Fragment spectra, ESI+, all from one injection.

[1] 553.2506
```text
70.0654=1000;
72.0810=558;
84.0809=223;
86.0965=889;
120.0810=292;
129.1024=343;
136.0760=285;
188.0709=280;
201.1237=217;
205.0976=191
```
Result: By mass alone: 136.0760 C8H10NO+, 129.1024 C6H13N2O+, 120.0810 C8H10N+, 86.0965 C5H12N+, 84.0809 C5H10N+, 72.0810 C4H10N+, 70.0654 C4H8N+. Commonly read as 136.0760 (tyrosine immonium), 120.0810 (phenylalanine immonium), 86.0965 (leucine or isoleucine immonium), though other structures fit. Candidate ion formulas, none certain: C25H37N4O10+ (score 0.22, explains 100%). Retention 163 s.

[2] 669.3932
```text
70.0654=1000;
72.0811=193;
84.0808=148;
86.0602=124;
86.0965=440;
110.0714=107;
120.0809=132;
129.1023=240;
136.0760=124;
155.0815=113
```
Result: By mass alone: 155.0815 C7H11N2O2+, 136.0760 C8H10NO+, 129.1023 C6H13N2O+, 120.0809 C8H10N+, 110.0714 C5H8N3+, 86.0965 C5H12N+, 86.0602 C4H8NO+, 84.0808 C5H10N+, 72.0811 C4H10N+, 70.0654 C4H8N+. Commonly read as 86.0965 (leucine or isoleucine immonium), 70.0654 (proline immonium), though other structures fit. Retention 161 s.

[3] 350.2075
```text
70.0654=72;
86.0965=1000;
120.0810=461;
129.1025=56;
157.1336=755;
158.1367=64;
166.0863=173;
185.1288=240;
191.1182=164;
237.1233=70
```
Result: C18H28N3O4+; most likely C18H27N3O4 as [M+H]+. No structure assigned. Likely class: Polypeptides. Confidence 1.00. Retention 162 s.
Structure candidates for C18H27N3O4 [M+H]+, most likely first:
  Ala-Ile-Phe, CCC(C)C(NC(=O)C(C)N)C(=O)NC(Cc1ccccc1)C(=O)O (0.08)
  Leu-Ala-Phe, CC(C)CC(N)C(=O)NC(C)C(=O)NC(Cc1ccccc1)C(=O)O (0.05)
  not listed (0.87)
Peaks:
  70.0654 C4H8N+
  86.0965 C5H12N+
  120.0810 C8H10N+
  129.1025 C6H13N2O+
  157.1336 C8H17N2O+
  166.0863 C9H12NO2+
  185.1288 C9H17N2O2+
  191.1182 C11H15N2O+
  237.1233 C12H17N2O3+

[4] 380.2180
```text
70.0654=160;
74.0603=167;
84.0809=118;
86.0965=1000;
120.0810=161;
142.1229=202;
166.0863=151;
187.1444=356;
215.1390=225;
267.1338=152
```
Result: [M+H]+ of C19H29N3O5; a weak lead is Ile-Thr-Phe, CCC(C)C(N)C(=O)NC(C(=O)NC(Cc1ccccc1)C(=O)O)C(C)O or something close to it. Likely class: Polypeptides. Confidence 0.56. Retention 162 s.
Structure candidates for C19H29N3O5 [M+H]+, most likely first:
  Ile-Thr-Phe, CCC(C)C(N)C(=O)NC(C(=O)NC(Cc1ccccc1)C(=O)O)C(C)O (0.56)
  Leu-Thr-Phe, CC(C)CC(N)C(=O)NC(C(=O)NC(Cc1ccccc1)C(=O)O)C(C)O (0.08)
  not listed (0.36)
Peaks:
  70.0654 C4H8N+
  74.0603 C3H8NO+
  84.0809 C5H10N+
  86.0965 C5H12N+
  120.0810 C8H10N+
  142.1229 C8H16NO+
  166.0863 C9H12NO2+
  187.1444 C9H19N2O2+
  215.1390 C10H19N2O3+
  267.1338 C13H19N2O4+

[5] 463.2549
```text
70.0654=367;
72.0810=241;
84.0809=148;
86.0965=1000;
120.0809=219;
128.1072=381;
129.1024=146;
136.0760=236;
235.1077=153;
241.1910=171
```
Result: C23H35N4O6+; most likely C23H34N4O6 as [M+H]+. No structure assigned. Confidence 0.75. Retention 161 s.
Peaks:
  70.0654 C4H8N+
  72.0810 C4H10N+
  84.0809 C5H10N+
  86.0965 C5H12N+
  120.0809 C8H10N+
  128.1072 C7H14NO+
  129.1024 C6H13N2O+
  136.0760 C8H10NO+
  235.1077 C12H15N2O3+
  241.1910 C13H25N2O2+

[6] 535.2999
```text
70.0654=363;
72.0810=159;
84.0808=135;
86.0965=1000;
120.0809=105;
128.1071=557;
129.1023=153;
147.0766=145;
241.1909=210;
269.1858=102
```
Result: By mass alone: 147.0766 C5H11N2O3+, 129.1023 C6H13N2O+, 128.1071 C7H14NO+, 120.0809 C8H10N+, 86.0965 C5H12N+, 84.0808 C5H10N+, 72.0810 C4H10N+, 70.0654 C4H8N+. Commonly read as 86.0965 (leucine or isoleucine immonium), 70.0654 (proline immonium), though other structures fit. Candidate ion formulas, none certain: C28H43N2O8+ (score 0.11, explains 93%). Retention 162 s.

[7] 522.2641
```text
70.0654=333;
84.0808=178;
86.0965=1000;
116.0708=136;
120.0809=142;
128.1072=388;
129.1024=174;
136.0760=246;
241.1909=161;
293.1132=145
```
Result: C25H37N4O8+; most likely C25H36N4O8 as [M+H]+. No structure assigned. The selected precursor is its M+1 isotope peak. Confidence 0.80. Retention 162 s.

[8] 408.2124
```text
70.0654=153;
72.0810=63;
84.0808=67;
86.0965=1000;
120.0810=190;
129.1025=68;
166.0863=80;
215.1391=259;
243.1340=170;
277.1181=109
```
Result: [M+H]+ of C20H29N3O6; a weak lead is Ile-Glu-Phe, CCC(C)C(N)C(=O)NC(CCC(=O)O)C(=O)NC(Cc1ccccc1)C(=O)O or something close to it. Confidence 0.52. Retention 163 s.
Structure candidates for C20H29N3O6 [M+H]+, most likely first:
  Ile-Glu-Phe, CCC(C)C(N)C(=O)NC(CCC(=O)O)C(=O)NC(Cc1ccccc1)C(=O)O (0.34)
  Leu-Glu-Phe, CC(C)CC(N)C(=O)NC(CCC(=O)O)C(=O)NC(Cc1ccccc1)C(=O)O (0.09)
  Glu-Ile-Phe, CCC(C)C(NC(=O)C(N)CCC(=O)O)C(=O)NC(Cc1ccccc1)C(=O)O (0.04)
  not listed (0.53)
Peaks:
  70.0654 C4H8N+
  72.0810 C4H10N+
  84.0808 C5H10N+
  86.0965 C5H12N+
  120.0810 C8H10N+
  129.1025 C6H13N2O+
  166.0863 C9H12NO2+
  215.1391 C10H19N2O3+
  243.1340 C11H19N2O4+
  277.1181 C14H17N2O4+

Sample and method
Organism or sample type: Clostridium ramosum
Instrument: Q Exactive
Preparation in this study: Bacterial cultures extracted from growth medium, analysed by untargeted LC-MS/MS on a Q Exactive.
Time: 0 h
Treatment: no bile acids (control)
Strain: Thomasclavelia ramosa AO31
Material: bacterial culture
Title: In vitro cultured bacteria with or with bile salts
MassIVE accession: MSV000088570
